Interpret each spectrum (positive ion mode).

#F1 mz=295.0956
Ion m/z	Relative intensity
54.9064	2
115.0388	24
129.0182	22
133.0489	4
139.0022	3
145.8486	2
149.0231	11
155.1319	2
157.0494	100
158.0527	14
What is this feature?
Ion formula C18H15O4+; adduct and structure open. A better scan would help confirm this. It comes off at 3.3 min.
Peak formulas, by exact mass: m/z 115.0388 C5H7O3+ (C13H8O lost) | m/z 129.0182 C5H5O4+ (C13H10 lost) | m/z 149.0231 C8H5O3+ (C10H10O lost) | m/z 157.0494 C7H9O4+ (C11H6 lost)

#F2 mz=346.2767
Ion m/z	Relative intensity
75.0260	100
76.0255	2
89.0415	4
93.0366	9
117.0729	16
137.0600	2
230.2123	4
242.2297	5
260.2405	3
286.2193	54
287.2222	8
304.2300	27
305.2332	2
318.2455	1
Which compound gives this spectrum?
Tentative formulas, best first: C19H40NO2S+ (score 0.22, explains 83%). Mass differences fit C3H6 to 304.2300. It comes off at 3.3 min.

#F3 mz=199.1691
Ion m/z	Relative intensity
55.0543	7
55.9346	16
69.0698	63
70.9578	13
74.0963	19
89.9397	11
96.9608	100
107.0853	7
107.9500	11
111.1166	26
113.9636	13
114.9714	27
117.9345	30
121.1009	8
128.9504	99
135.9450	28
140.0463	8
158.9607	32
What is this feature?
Ion C12H23O2+, likely [M+H]+ of C12H22O2; structure open. Much of the strong signal is not assigned to this ion. It comes off at 3.2 min.

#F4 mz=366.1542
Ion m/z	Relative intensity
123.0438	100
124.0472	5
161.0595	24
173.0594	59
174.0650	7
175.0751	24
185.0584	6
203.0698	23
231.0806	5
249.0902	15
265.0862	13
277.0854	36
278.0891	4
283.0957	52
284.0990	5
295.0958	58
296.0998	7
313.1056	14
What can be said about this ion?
Tentatively 3,3'-bisdemethyltanegool, OCC1C(c2ccc(O)c(O)c2)OCC1C(O)c1ccc(O)c(O)c1 or a related isomer (C18H20O7, [M+NH4]+). It comes off at 3.4 min.
Peak formulas, by exact mass: m/z 123.0438 C7H7O2+ | m/z 161.0595 C10H9O2+ | m/z 173.0594 C11H9O2+ (C7H15NO5 lost) | m/z 175.0751 C11H11O2+ (C7H13NO5 lost) | m/z 185.0584 C12H9O2+ (C6H15NO5 lost) | m/z 203.0698 C12H11O3+ (C6H13NO4 lost) | m/z 231.0806 C17H11O+ (CH13NO6 lost) | m/z 249.0902 C17H13O2+ (CH11NO5 lost) | m/z 265.0862 C17H13O3+ (CH11NO4 lost) | m/z 277.0854 C18H13O3+ (H11NO4 lost) | m/z 283.0957 C17H15O4+ (CH9NO3 lost) | m/z 295.0958 C18H15O4+ (H9NO3 lost) | m/z 313.1056 C18H17O5+ (2 H2O + NH3 lost)
Candidates for C18H20O7 [M+NH4]+, with the chance of each: 3,3'-bisdemethyltanegool, OCC1C(c2ccc(O)c(O)c2)OCC1C(O)c1ccc(O)c(O)c1 0.29 | not listed 0.71

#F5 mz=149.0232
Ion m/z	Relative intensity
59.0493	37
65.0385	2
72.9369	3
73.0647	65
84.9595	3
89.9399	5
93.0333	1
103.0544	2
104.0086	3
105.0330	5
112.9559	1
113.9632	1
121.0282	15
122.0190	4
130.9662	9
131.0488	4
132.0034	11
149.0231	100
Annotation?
Tentative composition C8H5O3+. A better scan would help confirm this. It comes off at 3.4 min.

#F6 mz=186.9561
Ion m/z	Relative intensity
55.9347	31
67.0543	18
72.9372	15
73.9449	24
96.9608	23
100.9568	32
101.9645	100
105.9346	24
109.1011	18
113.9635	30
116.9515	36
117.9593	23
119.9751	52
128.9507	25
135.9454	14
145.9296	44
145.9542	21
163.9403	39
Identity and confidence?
Reads as inorganic or metal-containing ion. It comes off at 3.3 min.

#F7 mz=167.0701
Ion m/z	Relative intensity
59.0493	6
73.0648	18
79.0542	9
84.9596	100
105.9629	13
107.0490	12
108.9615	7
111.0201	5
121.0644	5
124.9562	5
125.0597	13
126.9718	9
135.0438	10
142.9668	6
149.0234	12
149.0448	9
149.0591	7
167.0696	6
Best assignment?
Ion C9H11O3+, likely [M+H]+ of C9H10O3; structure open. Much of the strong signal is not assigned to this ion. It comes off at 3.3 min.

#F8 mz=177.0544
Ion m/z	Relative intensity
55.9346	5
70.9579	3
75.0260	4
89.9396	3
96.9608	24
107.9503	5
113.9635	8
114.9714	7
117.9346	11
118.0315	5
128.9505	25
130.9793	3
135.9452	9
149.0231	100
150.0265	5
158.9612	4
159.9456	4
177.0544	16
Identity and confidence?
[M+H-H2O]+ of C10H10O4; probably Monoethyl phthalate, CCOC(=O)c1ccccc1C(=O)O or a near isomer. It comes off at 3.2 min.
Peak formulas, by exact mass: m/z 149.0231 C8H5O3+ (C2H4 lost) | m/z 177.0544 C10H9O3+ (precursor)
Candidates for C10H10O4 [M+H-H2O]+, with the chance of each: Monoethyl phthalate, CCOC(=O)c1ccccc1C(=O)O 0.26 | not listed 0.74

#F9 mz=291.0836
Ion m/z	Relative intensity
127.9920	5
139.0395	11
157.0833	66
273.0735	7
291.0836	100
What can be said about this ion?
Ion formula C13H16NaO6+; adduct and structure open. Another ion of the same compound would help confirm this. It comes off at 3.4 min.

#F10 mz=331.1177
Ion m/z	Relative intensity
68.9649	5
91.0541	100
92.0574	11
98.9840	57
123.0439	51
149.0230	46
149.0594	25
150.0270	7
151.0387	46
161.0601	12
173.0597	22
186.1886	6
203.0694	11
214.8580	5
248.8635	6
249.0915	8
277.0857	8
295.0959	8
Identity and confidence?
Ion C18H19O6+, likely [M+H]+ of C18H18O6; structure open. It comes off at 3.3 min.
Peak formulas, by exact mass: m/z 91.0541 C7H7+ | m/z 123.0439 C7H7O2+ | m/z 149.0230 C8H5O3+ (C10H14O3 lost) | m/z 149.0594 C9H9O2+ (C9H10O4 lost) | m/z 151.0387 C8H7O3+ (C10H12O3 lost) | m/z 161.0601 C10H9O2+ (C8H10O4 lost) | m/z 173.0597 C11H9O2+ (C7H10O4 lost) | m/z 203.0694 C12H11O3+ (C6H8O3 lost) | m/z 249.0915 C17H13O2+ (CH6O4 lost) | m/z 277.0857 C18H13O3+ (3 H2O lost) | m/z 295.0959 C18H15O4+ (2 H2O lost)

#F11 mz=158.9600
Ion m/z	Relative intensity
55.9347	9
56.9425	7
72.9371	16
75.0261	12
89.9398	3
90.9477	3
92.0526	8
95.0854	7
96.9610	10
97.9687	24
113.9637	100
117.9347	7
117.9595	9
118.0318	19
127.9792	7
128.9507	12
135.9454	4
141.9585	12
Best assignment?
Reads as inorganic or metal-containing ion. It comes off at 3.3 min.

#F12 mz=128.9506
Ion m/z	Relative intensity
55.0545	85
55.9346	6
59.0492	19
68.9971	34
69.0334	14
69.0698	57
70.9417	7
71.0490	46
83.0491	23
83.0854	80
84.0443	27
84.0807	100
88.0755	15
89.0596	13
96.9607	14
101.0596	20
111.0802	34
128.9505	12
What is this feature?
No annotation. It comes off at 3.4 min.

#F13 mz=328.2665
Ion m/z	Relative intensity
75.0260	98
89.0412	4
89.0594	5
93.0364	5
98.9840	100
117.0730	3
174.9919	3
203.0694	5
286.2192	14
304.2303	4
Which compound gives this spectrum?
Mass differences fit C3H6 to 286.2192. By mass alone: 89.0594 C4H9O2+. It comes off at 3.4 min.

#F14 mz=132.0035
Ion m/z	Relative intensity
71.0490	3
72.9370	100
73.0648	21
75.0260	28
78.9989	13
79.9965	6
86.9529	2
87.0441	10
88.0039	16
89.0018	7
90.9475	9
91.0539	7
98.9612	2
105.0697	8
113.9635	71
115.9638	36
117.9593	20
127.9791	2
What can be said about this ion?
Unknown. It comes off at 3.4 min.

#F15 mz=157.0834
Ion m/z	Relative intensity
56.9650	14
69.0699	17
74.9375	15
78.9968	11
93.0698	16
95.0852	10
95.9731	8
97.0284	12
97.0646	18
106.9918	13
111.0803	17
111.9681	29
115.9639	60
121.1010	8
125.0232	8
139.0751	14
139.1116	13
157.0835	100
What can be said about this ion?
Tentative composition C6H14NaO3+. Another ion of the same compound would help confirm this. It comes off at 3.2 min.

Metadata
Listed for the study as a whole: Bacteria, Fungi
Mass spectrometer: Q Exactive Plus
Sample metadata: material: wood shavings extract; method: reverse phase LC-MS/MS, Q Exactive Plus; extract: 50% methanol soak
Project: Chemical composition of material extractives influences microbial growth and dynamics on wetted wood materials
Repository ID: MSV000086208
